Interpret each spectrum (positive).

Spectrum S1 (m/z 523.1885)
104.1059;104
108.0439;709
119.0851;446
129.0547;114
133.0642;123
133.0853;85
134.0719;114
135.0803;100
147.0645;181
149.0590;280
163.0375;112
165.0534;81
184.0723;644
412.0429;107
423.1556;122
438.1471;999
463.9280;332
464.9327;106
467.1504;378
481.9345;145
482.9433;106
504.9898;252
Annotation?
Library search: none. No confident formula. Small ions: 147.0645 C6H11O4+, 135.0803 C9H11O+, 133.0853 C6H13O3+, 119.0851 C9H11+, 108.0439 C6H6NO+, 104.1059 C5H14NO+. It comes off at 457 s.

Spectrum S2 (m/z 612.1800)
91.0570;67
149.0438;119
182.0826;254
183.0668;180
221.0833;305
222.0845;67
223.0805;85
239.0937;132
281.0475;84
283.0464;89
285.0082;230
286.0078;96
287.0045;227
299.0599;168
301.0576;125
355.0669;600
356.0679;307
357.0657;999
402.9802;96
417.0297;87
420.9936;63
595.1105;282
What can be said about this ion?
Reads as siloxane background ion. A better scan would help confirm this. Estimated probability 0.91. It comes off at 174 s.

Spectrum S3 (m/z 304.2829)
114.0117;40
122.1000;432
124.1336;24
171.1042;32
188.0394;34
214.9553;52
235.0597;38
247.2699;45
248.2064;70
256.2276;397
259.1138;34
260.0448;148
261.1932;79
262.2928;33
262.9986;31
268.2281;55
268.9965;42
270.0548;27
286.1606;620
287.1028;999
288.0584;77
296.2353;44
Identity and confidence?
The ion is C17H38NO3+. A better scan would help confirm this. Some main peaks are unassigned, so the spectrum may be mixed. It comes off at 154 s.

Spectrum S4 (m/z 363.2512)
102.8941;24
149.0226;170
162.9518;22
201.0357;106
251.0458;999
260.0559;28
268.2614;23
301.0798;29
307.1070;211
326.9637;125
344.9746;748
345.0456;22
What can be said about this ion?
Ion formula probably C22H35O4+. Some main peaks are unassigned, so the spectrum may be mixed. It comes off at 160 s.

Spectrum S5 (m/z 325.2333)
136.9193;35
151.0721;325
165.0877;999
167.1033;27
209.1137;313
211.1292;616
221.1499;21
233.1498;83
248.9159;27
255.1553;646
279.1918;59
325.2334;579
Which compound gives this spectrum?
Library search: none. Formula candidates: C17H34NaO4+, score 0.17. It comes off at 411 s.

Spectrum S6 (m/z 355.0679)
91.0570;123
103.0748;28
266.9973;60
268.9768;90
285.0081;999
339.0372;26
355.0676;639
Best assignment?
Reads as siloxane background ion. Estimated probability 0.95. It comes off at 144 s.

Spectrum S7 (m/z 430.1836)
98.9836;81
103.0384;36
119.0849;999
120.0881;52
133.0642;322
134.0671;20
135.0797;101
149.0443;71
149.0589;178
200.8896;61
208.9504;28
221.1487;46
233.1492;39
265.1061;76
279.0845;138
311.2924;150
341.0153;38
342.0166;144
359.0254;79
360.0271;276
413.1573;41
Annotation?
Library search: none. No confident formula. Small ions: 135.0797 C9H11O+, 119.0849 C9H11+. It comes off at 421 s.

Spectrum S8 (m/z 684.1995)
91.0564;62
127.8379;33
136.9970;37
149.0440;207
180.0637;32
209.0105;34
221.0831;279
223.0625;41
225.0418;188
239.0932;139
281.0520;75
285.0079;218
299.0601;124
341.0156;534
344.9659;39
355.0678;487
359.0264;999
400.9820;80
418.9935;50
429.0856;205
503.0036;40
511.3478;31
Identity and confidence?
Reads as siloxane background ion. Estimated probability 0.95. It comes off at 158 s.

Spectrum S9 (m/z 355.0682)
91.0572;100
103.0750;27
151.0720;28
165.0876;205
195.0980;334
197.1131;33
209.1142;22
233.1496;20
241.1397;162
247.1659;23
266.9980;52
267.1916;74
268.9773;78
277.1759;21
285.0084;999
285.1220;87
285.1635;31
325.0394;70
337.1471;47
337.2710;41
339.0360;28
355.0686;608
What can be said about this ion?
Reads as siloxane background ion. Estimated probability 0.95. It comes off at 442 s.

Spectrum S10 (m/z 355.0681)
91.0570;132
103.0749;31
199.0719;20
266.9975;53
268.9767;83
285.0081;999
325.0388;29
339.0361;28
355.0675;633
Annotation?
Reads as siloxane background ion. Estimated probability 0.95. It comes off at 207 s.

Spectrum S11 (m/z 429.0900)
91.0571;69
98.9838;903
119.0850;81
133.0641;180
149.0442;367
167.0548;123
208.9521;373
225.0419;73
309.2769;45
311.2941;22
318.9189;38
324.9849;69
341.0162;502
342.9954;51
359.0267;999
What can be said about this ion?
Reads as siloxane background ion. Estimated probability 0.95. It comes off at 190 s.

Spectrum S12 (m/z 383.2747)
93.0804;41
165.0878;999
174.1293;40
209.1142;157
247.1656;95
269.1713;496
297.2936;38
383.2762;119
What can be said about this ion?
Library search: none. Formula candidates: C20H40NaO5+, score 0.09. It comes off at 478 s.

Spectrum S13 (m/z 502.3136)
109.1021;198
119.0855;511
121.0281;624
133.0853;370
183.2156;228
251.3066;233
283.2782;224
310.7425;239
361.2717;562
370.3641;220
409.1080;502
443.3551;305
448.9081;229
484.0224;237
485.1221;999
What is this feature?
Ion formula probably C29H44NO6+. A better scan would help confirm this. It comes off at 146 s.

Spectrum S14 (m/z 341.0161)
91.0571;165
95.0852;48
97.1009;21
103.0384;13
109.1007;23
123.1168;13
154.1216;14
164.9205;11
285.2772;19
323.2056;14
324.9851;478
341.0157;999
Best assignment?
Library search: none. Formula candidates: C14H14ClN2O2S2+, score 0.38. Small ions: 95.0852 C7H11+. It comes off at 197 s.

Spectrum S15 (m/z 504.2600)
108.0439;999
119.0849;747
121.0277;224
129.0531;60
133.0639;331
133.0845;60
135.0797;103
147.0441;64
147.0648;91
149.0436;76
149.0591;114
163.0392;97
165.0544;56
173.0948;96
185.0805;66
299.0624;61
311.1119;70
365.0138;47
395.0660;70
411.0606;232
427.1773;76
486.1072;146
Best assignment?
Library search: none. No confident formula. Small ions: 149.0436 C5H9O5+, 135.0797 C9H11O+, 119.0849 C9H11+, 108.0439 C6H6NO+. It comes off at 447 s.

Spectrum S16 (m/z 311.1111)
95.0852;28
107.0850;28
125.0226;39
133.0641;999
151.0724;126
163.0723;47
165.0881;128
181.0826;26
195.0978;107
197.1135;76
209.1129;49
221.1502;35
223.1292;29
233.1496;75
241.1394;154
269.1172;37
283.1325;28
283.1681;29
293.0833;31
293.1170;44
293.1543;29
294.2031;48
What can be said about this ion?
Likely formula C16H14N4O3 ([M+H]+, ion C16H15N4O3+). A better scan would help confirm this. Estimated probability 0.74. It comes off at 423 s.
Fragment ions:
- 133.0641 C9H9O+
- 151.0724 C7H9N3O+•
- 165.0881 C8H11N3O+•

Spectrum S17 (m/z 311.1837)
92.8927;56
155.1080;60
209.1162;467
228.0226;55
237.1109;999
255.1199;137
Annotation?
Likely formula C17H26O5 ([M+H]+, ion C17H27O5+). Estimated probability 0.81. It comes off at 563 s.
Fragment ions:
- 209.1162 C12H17O3+
- 237.1109 C13H17O4+ (C4H10O lost)

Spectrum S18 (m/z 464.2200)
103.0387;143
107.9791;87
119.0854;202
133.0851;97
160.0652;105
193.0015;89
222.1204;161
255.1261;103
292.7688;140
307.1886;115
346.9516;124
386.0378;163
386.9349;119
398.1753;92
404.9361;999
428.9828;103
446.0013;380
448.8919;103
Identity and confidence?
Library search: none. No confident formula. Small ions: 133.0851 C6H13O3+, 119.0854 C9H11+, 103.0387 C4H7O3+. It comes off at 450 s.

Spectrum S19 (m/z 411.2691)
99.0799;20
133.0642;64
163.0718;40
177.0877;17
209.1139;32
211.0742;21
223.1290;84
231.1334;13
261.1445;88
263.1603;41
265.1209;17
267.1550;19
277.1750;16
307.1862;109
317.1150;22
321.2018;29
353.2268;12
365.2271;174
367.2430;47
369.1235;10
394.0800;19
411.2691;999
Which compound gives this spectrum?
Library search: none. No confident formula. Precursor loses C2H6O to 365.2271. Small ions: 99.0799 C6H11O+. It comes off at 460 s.

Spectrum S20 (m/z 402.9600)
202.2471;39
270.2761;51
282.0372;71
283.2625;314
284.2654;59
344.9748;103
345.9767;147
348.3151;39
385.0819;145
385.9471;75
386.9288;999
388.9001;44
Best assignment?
Reads as inorganic or metal-containing ion. A better scan would help confirm this. Estimated probability 0.77. It comes off at 181 s.

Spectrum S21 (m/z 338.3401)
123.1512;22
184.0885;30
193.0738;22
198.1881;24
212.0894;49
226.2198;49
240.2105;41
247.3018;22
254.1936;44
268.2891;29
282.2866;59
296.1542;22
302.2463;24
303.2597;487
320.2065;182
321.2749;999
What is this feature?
The ion is C22H44NO+. A better scan would help confirm this. Some main peaks are unassigned, so the spectrum may be mixed. It comes off at 196 s.

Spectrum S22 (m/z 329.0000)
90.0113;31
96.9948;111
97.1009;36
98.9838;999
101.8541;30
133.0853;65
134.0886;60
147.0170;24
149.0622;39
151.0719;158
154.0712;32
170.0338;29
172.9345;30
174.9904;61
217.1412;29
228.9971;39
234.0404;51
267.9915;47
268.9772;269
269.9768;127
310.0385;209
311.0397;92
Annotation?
Ion formula probably C10H14KN2O4S2+. Estimated probability 0.50. It comes off at 234 s.
Ranked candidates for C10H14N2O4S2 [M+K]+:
- sultiame, NS(=O)(=O)c1ccc(N2CCCCS2(=O)=O)cc1, p=0.41
- something else, p=0.59
Fragment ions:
- 96.9948 CH5O3S+
- 98.9838 C2H4KO2+
- 133.0853 C6H13O3+
- 174.9904 C6H4KN2O2+
- 269.9768 C9H11KO3S2+•

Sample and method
Species: Homo sapiens
Mass spectrometer: LTQ Orbitrap Velos
Preparation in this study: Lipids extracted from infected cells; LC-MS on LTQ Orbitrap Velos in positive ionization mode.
Sample metadata: method: lipidomics, positive ionization, LTQ Orbitrap Velos; material: cells; treatment: icSARS-CoV infection; time: 0 h post-infection; dose: MOI 5; strain: 2B4
Dataset: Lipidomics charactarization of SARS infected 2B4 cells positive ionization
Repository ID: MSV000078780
